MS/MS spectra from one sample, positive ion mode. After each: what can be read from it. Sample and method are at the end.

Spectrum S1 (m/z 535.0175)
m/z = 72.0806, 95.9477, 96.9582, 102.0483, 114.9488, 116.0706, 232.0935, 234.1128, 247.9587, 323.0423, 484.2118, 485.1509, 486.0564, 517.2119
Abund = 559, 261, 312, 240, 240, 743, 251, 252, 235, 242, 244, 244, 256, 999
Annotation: By mass alone: 116.0706 C5H10NO2+, 72.0806 C4H10N+. No formula scored well. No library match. Elutes at 3.7 min.

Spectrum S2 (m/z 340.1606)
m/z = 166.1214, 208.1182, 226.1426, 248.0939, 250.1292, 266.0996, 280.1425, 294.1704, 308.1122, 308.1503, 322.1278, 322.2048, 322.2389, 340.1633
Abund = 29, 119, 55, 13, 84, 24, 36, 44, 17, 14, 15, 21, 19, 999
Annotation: Losses from the precursor: C5H8O4 to 208.1182. No formula scored well. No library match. Elutes at 3.8 min.

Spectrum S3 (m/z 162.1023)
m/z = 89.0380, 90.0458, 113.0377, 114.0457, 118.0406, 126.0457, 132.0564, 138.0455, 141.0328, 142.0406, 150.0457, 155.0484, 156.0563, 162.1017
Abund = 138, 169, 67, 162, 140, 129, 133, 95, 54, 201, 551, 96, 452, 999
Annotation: By mass alone: 89.0380 C7H5+. No formula scored well. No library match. Elutes at 3.8 min.

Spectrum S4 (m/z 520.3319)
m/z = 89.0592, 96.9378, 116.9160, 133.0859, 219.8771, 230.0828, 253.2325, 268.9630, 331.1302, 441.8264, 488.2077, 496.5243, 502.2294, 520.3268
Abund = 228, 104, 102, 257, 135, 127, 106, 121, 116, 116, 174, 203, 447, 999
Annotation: Fragment formulas: 133.0859 C6H13O3+, 89.0592 C4H9O2+. Ion formula probably C22H50NO12+. Elutes at 3.9 min.

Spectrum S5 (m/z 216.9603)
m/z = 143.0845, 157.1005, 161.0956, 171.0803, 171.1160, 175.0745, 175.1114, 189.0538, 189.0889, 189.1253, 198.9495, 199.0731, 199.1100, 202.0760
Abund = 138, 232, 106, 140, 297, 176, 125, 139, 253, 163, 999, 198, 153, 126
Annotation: Losses from the precursor: H2O to 198.9495. Composition C6H6BrN2O2+; not identified further. A better scan would help confirm this. Elutes at 4.0 min.

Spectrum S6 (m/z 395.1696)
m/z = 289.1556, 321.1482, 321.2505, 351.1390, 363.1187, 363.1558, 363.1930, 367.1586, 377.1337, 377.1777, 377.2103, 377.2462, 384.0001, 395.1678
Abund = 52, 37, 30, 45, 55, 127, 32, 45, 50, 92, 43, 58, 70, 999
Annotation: Ion formula probably C20H27O8+. The call may need more than this one scan. Elutes at 4.4 min.

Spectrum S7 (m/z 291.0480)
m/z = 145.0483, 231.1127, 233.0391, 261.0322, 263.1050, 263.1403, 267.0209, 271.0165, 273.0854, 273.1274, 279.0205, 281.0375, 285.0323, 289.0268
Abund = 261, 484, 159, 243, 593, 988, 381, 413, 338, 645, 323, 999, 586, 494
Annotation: Likely metal adduct ion. Elutes at 4.6 min.

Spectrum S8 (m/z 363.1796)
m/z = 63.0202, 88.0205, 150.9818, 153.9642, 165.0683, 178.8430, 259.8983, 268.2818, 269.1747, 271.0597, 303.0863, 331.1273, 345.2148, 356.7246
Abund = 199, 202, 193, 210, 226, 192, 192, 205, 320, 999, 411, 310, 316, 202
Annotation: Ion formula probably C20H27O6+. A better scan would help confirm this. Elutes at 5.2 min.

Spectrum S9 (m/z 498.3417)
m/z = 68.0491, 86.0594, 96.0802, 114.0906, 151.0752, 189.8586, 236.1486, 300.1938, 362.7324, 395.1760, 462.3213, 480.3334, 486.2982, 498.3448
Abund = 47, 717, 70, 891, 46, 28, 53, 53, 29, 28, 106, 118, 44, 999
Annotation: By mass alone: 151.0752 C9H11O2+, 114.0906 C6H12NO+, 96.0802 C6H10N+, 86.0594 C4H8NO+, 68.0491 C4H6N+. Candidate ion formulas, none certain: C27H48NO7+ 0.94. Top candidate: [M+H]+ of C27H47NO7. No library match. Elutes at 5.3 min.

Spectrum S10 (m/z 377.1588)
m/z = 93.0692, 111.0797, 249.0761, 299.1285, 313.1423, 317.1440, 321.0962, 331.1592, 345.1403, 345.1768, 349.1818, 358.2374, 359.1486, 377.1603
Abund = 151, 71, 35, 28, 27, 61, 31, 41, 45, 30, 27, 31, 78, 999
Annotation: Losses from the precursor: C4H8 to 321.0962, CH2O2 + H2O to 313.1423. By mass alone: 111.0797 C7H11O+, 93.0692 C7H9+. No formula scored well. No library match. Elutes at 5.8 min.

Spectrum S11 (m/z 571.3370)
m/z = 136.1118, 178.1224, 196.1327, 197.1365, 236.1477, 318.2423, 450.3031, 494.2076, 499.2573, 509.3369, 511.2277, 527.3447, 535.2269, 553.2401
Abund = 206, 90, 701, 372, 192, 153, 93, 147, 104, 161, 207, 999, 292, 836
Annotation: Losses from the precursor: CO2 to 527.3447. By mass alone: 136.1118 C9H14N+. No formula scored well. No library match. Elutes at 5.9 min.

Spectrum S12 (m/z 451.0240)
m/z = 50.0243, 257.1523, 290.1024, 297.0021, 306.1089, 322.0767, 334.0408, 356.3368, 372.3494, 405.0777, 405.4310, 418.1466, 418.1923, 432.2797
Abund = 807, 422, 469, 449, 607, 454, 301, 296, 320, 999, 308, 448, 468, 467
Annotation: No formula scored well. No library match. Elutes at 6.0 min.

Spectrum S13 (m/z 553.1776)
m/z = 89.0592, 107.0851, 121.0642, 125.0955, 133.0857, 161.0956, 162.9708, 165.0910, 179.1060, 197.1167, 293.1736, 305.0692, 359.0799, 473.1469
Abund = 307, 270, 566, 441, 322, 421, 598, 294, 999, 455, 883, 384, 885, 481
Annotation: By mass alone: 133.0857 C6H13O3+, 125.0955 C8H13O+, 121.0642 C8H9O+, 107.0851 C8H11+, 89.0592 C4H9O2+. Possible markers: 133.0857 (polyethylene glycol unit), 89.0592 (polyethylene glycol unit). No formula scored well. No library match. Elutes at 6.4 min.

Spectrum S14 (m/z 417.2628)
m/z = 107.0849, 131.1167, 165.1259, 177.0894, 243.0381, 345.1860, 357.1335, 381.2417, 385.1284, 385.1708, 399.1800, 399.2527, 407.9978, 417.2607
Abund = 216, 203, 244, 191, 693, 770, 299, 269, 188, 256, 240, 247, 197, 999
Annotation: Losses from the precursor: 2 H2O to 381.2417. Fragment formulas: 381.2417 C25H33O3+, 165.1259 C11H17O+. Ion formula probably C25H37O5+. Elutes at 6.5 min.

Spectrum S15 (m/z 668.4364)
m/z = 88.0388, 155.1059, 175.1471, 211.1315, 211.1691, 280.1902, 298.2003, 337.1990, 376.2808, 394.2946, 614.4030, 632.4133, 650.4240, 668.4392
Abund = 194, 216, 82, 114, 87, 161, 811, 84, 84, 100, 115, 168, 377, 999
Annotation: Losses from the precursor: H2O to 650.4240, 2 H2O to 632.4133, 3 H2O to 614.4030. By mass alone: 155.1059 C9H15O2+, 88.0388 C3H6NO2+. No formula scored well. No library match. Elutes at 6.7 min.

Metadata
Source given for the study: environmental samples
Acquired on: LTQ Orbitrap Elite
Preparation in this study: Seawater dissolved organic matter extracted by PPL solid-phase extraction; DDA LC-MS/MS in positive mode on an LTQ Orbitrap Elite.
Method: positive mode DDA LC-MS/MS, LTQ Orbitrap Elite
Extract: PPL solid-phase extraction
Setting: coastal pier, diel sampling
Material: seawater dissolved organic matter
Dataset: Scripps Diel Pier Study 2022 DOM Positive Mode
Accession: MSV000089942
